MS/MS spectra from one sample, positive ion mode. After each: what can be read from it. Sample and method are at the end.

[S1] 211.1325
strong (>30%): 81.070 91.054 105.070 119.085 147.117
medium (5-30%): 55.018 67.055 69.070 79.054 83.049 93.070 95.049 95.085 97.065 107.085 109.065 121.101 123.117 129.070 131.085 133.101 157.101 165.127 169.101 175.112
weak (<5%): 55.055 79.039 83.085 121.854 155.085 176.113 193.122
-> A weak lead: FA 12:2;O2, C12H20O4, [M+H-H2O]+. Eluted at 5.0 min.
Peak assignments: 175.112 C12H15O+ (loss of 2 H2O); 165.127 C11H17O+ (loss of CH2O2); 157.101 C12H13+ (loss of 3 H2O); 147.117 C11H15+ (loss of CH2O2 + H2O); 133.101 C10H13+ (loss of C2H6O3); 131.085 C10H11+ (loss of C2H8O3); 129.070 C10H9+ (loss of C2H10O3); 123.117 C9H15+ (loss of C3H4O3); 121.101 C9H13+ (loss of C3H6O3); 119.085 C9H11+ (loss of C3H8O3); 109.065 C7H9O+; 107.085 C8H11+; 105.070 C8H9+; 97.065 C6H9O+; 95.085 C7H11+; 95.049 C6H7O+; 93.070 C7H9+; 91.054 C7H7+; 83.085 C6H11+; 83.049 C5H7O+; 81.070 C6H9+; 79.054 C6H7+; 69.070 C5H9+; 67.055 C5H7+; 55.018 C3H3O+

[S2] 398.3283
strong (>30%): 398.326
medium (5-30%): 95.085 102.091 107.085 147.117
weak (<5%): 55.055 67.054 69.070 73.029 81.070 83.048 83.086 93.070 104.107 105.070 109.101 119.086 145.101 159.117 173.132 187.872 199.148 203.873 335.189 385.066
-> Ion formula probably C23H44NO4+. Eluted at 5.0 min.
Peak assignments: 398.326 precursor; 199.148 C15H19+; 173.132 C13H17+; 159.117 C12H15+; 147.117 C11H15+; 145.101 C11H13+; 119.086 C9H11+; 109.101 C8H13+; 107.085 C8H11+; 105.070 C8H9+; 104.107 C5H14NO+; 102.091 C5H12NO+; 95.085 C7H11+; 93.070 C7H9+; 83.086 C6H11+; 83.048 C5H7O+; 81.070 C6H9+; 73.029 C3H5O2+; 69.070 C5H9+; 67.054 C5H7+; 55.055 C4H7+

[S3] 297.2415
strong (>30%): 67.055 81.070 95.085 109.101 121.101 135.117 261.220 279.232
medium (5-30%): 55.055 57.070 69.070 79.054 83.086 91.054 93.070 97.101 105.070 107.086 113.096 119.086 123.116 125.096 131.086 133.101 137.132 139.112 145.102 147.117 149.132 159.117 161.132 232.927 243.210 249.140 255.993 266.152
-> A weak lead: FA 18:1;O2, C18H34O4, [M+H-H2O]+. Eluted at 5.0 min.
Peak assignments: 279.232 C18H31O2+ (loss of H2O); 261.220 C18H29O+ (loss of 2 H2O); 243.210 C18H27+ (loss of 3 H2O); 161.132 C12H17+; 159.117 C12H15+; 149.132 C11H17+; 147.117 C11H15+; 145.102 C11H13+; 139.112 C9H15O+; 137.132 C10H17+; 135.117 C10H15+; 133.101 C10H13+; 131.086 C10H11+; 125.096 C8H13O+; 123.116 C9H15+; 121.101 C9H13+; 119.086 C9H11+; 113.096 C7H13O+; 109.101 C8H13+; 107.086 C8H11+; 105.070 C8H9+; 97.101 C7H13+; 95.085 C7H11+; 93.070 C7H9+; 91.054 C7H7+; 83.086 C6H11+; 81.070 C6H9+; 79.054 C6H7+; 69.070 C5H9+; 67.055 C5H7+; 57.070 C4H9+; 55.055 C4H7+

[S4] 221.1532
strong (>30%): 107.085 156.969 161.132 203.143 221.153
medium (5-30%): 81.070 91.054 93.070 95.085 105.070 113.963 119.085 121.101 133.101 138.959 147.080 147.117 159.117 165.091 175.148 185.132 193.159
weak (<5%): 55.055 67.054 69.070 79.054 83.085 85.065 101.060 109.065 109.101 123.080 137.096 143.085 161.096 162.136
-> Ion C14H21O2+, likely [M+H]+ of C14H20O2; structure open. Eluted at 5.1 min.
Peak assignments: 221.153 precursor; 203.143 C14H19O+ (loss of H2O); 193.159 C13H21O+ (loss of CO); 185.132 C14H17+ (loss of 2 H2O); 175.148 C13H19+ (loss of CH2O2); 165.091 C10H13O2+ (loss of C4H8); 161.132 C12H17+ (loss of C2H4O2); 161.096 C11H13O+ (loss of C3H8O); 159.117 C12H15+ (loss of C2H6O2); 147.117 C11H15+ (loss of C3H6O2); 147.080 C10H11O+ (loss of C4H10O); 133.101 C10H13+ (loss of C4H8O2); 121.101 C9H13+; 119.085 C9H11+; 109.101 C8H13+; 109.065 C7H9O+; 107.085 C8H11+; 105.070 C8H9+; 95.085 C7H11+; 93.070 C7H9+; 91.054 C7H7+; 83.085 C6H11+; 81.070 C6H9+

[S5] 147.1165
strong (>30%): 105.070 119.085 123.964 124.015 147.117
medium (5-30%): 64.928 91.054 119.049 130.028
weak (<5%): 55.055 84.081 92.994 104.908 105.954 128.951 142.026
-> Ion formula probably C11H15+. Eluted at 5.1 min.

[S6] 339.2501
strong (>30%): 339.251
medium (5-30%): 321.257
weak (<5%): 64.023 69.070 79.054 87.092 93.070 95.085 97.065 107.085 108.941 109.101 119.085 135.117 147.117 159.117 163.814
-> Ion C18H36NaO4+, likely [M+Na]+ of C18H36O4; structure open. Eluted at 5.2 min.
Peak assignments: 339.251 precursor; 159.117 C12H15+; 147.117 C11H15+; 135.117 C10H15+; 119.085 C9H11+; 109.101 C8H13+; 107.085 C8H11+; 97.065 C6H9O+; 95.085 C7H11+; 93.070 C7H9+; 79.054 C6H7+; 69.070 C5H9+
Structure candidates for C18H36O4 [M+Na]+, most likely first: 9,10-Dihydroxystearic acid, CCCCCCCCC(O)C(O)CCCCCCCC(=O)O, p=0.34; something else, p=0.66

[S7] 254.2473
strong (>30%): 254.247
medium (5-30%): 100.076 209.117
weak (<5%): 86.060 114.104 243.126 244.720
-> Ion formula probably C16H32NO+. Eluted at 5.2 min.
Peak assignments: 254.247 precursor; 100.076 C5H10NO+; 86.060 C4H8NO+

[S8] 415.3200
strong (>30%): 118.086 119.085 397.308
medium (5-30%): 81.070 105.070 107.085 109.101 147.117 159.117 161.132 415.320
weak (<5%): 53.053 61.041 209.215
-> Composition C27H43O3+; not identified further. This scan alone may not settle the call. Eluted at 5.2 min.

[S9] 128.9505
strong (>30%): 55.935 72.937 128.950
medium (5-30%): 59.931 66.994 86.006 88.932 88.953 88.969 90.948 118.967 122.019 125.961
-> Reads as inorganic or metal-containing ion. Eluted at 5.2 min.

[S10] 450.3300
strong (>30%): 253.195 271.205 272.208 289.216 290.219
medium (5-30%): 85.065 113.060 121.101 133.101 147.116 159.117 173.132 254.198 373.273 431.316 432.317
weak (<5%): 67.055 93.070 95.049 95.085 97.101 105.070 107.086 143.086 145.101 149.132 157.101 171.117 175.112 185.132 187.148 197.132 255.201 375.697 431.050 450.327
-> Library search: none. No confident formula. Small ions: 173.132 C13H17+, 159.117 C12H15+, 147.116 C11H15+, 133.101 C10H13+, 121.101 C9H13+, 113.060 C6H9O2+, 85.065 C5H9O+. Eluted at 5.2 min.

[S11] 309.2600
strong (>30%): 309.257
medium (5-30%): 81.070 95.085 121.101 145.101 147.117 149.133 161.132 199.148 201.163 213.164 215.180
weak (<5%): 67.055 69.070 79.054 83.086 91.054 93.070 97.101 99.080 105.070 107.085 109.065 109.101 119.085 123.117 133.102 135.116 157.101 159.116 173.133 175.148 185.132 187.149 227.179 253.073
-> Ion formula probably C23H33+. Eluted at 5.2 min.
Peak assignments: 309.257 precursor; 227.179 C17H23+ (loss of C6H10); 215.180 C16H23+ (loss of C7H10); 213.164 C16H21+ (loss of C7H12); 201.163 C15H21+; 199.148 C15H19+; 185.132 C14H17+; 175.148 C13H19+; 173.133 C13H17+; 161.132 C12H17+; 159.116 C12H15+; 157.101 C12H13+; 149.133 C11H17+; 147.117 C11H15+; 145.101 C11H13+; 135.116 C10H15+; 133.102 C10H13+; 123.117 C9H15+; 121.101 C9H13+; 119.085 C9H11+; 109.101 C8H13+; 107.085 C8H11+; 105.070 C8H9+; 97.101 C7H13+; 95.085 C7H11+; 93.070 C7H9+; 91.054 C7H7+; 83.086 C6H11+; 81.070 C6H9+; 79.054 C6H7+; 69.070 C5H9+; 67.055 C5H7+

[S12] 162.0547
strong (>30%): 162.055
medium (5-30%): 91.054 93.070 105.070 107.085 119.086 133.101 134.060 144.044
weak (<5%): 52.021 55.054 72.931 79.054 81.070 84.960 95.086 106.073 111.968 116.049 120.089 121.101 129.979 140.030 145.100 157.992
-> Ion C9H8NO2+, likely [M+H]+ of C9H7NO2; structure open. Eluted at 5.2 min.

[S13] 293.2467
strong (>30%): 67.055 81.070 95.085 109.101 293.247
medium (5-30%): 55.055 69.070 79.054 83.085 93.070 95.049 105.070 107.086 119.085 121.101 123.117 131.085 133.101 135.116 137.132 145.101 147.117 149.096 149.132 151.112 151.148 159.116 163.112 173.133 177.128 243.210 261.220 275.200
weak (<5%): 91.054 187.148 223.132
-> A weak lead: FA 18:3 methyl ester, C19H32O2, [M+H]+. Eluted at 5.3 min.
Peak assignments: 293.247 precursor; 261.220 C18H29O+ (loss of CH4O); 243.210 C18H27+ (loss of CH6O2); 177.128 C12H17O+; 163.112 C11H15O+; 159.116 C12H15+; 151.148 C11H19+; 151.112 C10H15O+; 149.132 C11H17+; 149.096 C10H13O+; 147.117 C11H15+; 145.101 C11H13+; 137.132 C10H17+; 135.116 C10H15+; 133.101 C10H13+; 131.085 C10H11+; 123.117 C9H15+; 121.101 C9H13+; 119.085 C9H11+; 109.101 C8H13+; 107.086 C8H11+; 105.070 C8H9+; 95.085 C7H11+; 95.049 C6H7O+; 93.070 C7H9+; 91.054 C7H7+; 83.085 C6H11+; 81.070 C6H9+; 79.054 C6H7+; 69.070 C5H9+; 67.055 C5H7+; 55.055 C4H7+

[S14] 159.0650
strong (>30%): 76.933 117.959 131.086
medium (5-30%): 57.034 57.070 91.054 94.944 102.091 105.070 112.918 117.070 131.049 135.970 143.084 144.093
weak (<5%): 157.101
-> Reads as inorganic or metal-containing ion. This scan alone may not settle the call. Eluted at 5.3 min.

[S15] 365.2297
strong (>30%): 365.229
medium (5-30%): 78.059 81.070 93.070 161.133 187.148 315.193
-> Ion formula probably C19H34NaO5+. This scan alone may not settle the call. Eluted at 5.3 min.
Peak assignments: 365.229 precursor; 187.148 C14H19+; 161.133 C12H17+; 93.070 C7H9+; 81.070 C6H9+

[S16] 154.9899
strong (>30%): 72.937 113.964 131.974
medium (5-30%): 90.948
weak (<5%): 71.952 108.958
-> Reads as inorganic or metal-containing ion. Eluted at 5.4 min.

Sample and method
Species: Mus musculus
Mass spectrometer: Q Exactive
Preparation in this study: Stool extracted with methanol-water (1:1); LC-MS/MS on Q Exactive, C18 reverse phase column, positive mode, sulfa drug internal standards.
Time: necropsy
Material: stool
Treatment: BBS (control)
Latitude and longitude as deposited: 42.06 N, 87.67 W
Strain: C57BL/6N
Method: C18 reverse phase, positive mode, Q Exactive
Extract: methanol-water (1:1)
Sleep: ad libitum
Study: ONR Primary - Stool
Keywords: sleep, GNPS, ONR, Stool, Metabolomics
